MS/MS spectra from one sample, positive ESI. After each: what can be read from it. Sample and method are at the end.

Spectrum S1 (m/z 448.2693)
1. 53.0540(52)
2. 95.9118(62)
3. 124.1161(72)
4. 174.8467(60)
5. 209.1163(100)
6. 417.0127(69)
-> Best ion formula, uncertain: C25H38NO6+. This scan alone may not settle the call. Some main peaks are unassigned, so the spectrum may be mixed. Eluted at 253 s.

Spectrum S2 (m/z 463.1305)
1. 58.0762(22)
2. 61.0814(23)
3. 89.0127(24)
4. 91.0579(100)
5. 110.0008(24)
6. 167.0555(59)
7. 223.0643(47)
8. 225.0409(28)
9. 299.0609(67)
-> Best ion formula, uncertain: C23H22F3N2O3S+. This scan alone may not settle the call. (p = 0.88). Eluted at 253 s.
Peak assignments: 91.0579 C4H11S+; 225.0409 C8H11F2O3S+

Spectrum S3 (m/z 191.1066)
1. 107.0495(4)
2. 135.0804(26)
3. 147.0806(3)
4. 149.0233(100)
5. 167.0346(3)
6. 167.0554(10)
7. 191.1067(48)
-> Composition C12H15O2+; not identified further. Another ion of the same compound would help confirm this. Some main peaks are unassigned, so the spectrum may be mixed. Eluted at 254 s.

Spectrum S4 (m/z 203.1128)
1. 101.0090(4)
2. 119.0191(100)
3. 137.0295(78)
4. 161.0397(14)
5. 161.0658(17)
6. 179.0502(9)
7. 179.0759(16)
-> Reads as magnesium adduct ion (MgC8H19O4+). (p = 0.80). Eluted at 255 s.

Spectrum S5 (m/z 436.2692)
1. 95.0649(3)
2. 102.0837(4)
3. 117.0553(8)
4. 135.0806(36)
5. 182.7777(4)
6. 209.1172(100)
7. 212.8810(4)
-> [M+NH4]+ of C24H34O6, probably CC(C)OCC(O)COc1ccc(C(C)(C)c2ccc(OCC(O)CO)cc2)cc1. Likely class: Benzene and substituted derivatives. (p = 0.78). Eluted at 257 s.
Chance of each structure for C24H34O6 [M+NH4]+: CC(C)OCC(O)COc1ccc(C(C)(C)c2ccc(OCC(O)CO)cc2)cc1, p=78%; none of these, p=22%
Peak assignments: 117.0553 C5H9O3+; 135.0806 C9H11O+; 209.1172 C12H17O3+

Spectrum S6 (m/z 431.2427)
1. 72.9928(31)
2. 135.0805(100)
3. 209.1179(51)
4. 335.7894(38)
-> Best ion formula, uncertain: C25H35O6+. (p = 0.79). Eluted at 257 s.
Peak assignments: 72.9928 C2HO3+; 135.0805 C9H11O+; 209.1179 C12H17O3+

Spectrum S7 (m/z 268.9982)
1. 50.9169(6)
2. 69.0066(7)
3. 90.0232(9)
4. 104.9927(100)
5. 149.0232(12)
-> Reads as salt cluster ion (C6H9O6Na4+). This scan alone may not settle the call. (p = 0.95). Eluted at 258 s.

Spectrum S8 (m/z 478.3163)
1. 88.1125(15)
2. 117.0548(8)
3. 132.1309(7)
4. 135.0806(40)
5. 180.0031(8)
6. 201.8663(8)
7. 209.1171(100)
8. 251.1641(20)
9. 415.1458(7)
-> Tentatively CC(C)OCC(O)COc1ccc(C(C)(C)c2ccc(OCC(O)COC(C)C)cc2)cc1 or a related isomer (C27H40O6, [M+NH4]+). Likely class: Benzene and substituted derivatives. (p = 0.51). Eluted at 259 s.
Chance of each structure for C27H40O6 [M+NH4]+: CC(C)OCC(O)COc1ccc(C(C)(C)c2ccc(OCC(O)COC(C)C)cc2)cc1, p=41%; none of these, p=59%
Peak assignments: 117.0548 C5H9O3+; 135.0806 C9H11O+; 209.1171 C12H17O3+; 251.1641 C15H23O3+

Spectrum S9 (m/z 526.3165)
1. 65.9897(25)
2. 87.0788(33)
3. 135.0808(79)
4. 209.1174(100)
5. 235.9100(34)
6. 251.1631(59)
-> Ion C31H44NO6+, likely [M+NH4]+ of C31H40O6; structure open. Likely class: Benzene and substituted derivatives. This scan alone may not settle the call. (p = 0.87). Eluted at 259 s.
Chance of each structure for C31H40O6 [M+NH4]+: CC(C)OCC(O)COc1ccc(C(C)(C)c2ccc(OCC(O)COCc3ccccc3)cc2)cc1 (in silico), p=17%; none of these, p=83%
Peak assignments: 135.0808 C9H11O+; 209.1174 C12H17O3+; 251.1631 C15H23O3+

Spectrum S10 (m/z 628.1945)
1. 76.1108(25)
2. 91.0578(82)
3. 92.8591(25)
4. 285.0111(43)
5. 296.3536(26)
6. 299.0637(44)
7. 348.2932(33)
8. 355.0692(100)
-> Reads as siloxane background ion. (p = 0.95). Eluted at 259 s.

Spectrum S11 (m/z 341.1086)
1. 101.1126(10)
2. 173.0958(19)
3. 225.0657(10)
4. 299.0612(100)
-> Reads as siloxane background ion. This scan alone may not settle the call. (p = 0.93). Eluted at 260 s.

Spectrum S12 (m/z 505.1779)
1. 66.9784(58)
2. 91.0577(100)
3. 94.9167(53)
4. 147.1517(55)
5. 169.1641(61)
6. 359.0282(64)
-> Reads as siloxane background ion. This scan alone may not settle the call. (p = 0.93). Eluted at 260 s.

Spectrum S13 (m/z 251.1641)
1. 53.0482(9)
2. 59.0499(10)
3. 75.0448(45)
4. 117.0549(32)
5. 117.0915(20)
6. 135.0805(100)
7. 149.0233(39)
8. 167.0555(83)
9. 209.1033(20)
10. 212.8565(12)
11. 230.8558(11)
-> Best ion formula, uncertain: C15H23O3+. (p = 0.76). Eluted at 261 s.
Peak assignments: 59.0499 C3H7O+; 75.0448 C3H7O2+; 117.0549 C5H9O3+; 117.0915 C6H13O2+; 135.0805 C9H11O+

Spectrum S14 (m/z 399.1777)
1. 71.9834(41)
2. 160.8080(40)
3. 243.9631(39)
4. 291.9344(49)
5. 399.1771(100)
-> Composition C21H28NaO6+; not identified further. Another ion of the same compound would help confirm this. Eluted at 261 s.

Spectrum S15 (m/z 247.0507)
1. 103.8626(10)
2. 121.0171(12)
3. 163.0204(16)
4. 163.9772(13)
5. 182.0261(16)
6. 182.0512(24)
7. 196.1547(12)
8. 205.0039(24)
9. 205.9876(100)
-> Reads as metal adduct ion. (p = 0.59). Eluted at 261 s.

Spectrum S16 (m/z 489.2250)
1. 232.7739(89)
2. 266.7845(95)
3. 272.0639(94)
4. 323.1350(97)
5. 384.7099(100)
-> Composition C28H34NaO6+; not identified further. Another ion of the same compound would help confirm this. Some main peaks are unassigned, so the spectrum may be mixed. Eluted at 262 s.

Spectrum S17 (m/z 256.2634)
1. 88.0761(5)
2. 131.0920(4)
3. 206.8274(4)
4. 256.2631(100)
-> Ion C16H34NO+, likely [M+H]+ of C16H33NO; structure open. Eluted at 262 s.

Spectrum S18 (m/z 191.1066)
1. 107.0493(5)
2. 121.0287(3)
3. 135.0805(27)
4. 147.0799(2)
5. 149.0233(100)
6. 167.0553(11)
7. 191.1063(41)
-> Composition C12H15O2+; not identified further. Another ion of the same compound would help confirm this. Some main peaks are unassigned, so the spectrum may be mixed. Eluted at 263 s.

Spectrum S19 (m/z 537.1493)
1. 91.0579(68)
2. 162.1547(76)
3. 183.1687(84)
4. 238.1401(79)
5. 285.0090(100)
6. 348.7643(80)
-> Reads as siloxane background ion. This scan alone may not settle the call. (p = 0.93). Eluted at 263 s.

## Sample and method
Sample origin: Homo sapiens
Mass spectrometer: Thermo Scientific Q Exactive Orbitrap
Study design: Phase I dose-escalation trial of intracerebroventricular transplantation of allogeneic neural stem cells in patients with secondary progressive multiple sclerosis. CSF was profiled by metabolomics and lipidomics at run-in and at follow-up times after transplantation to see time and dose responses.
Sample: clinical group: secondary progressive multiple sclerosis; material: cerebrospinal fluid; method: lipidomics positive mode; time: 6 months after transplantation; treatment: intracerebroventricular transplantation of allogeneic neural stem cells
Study: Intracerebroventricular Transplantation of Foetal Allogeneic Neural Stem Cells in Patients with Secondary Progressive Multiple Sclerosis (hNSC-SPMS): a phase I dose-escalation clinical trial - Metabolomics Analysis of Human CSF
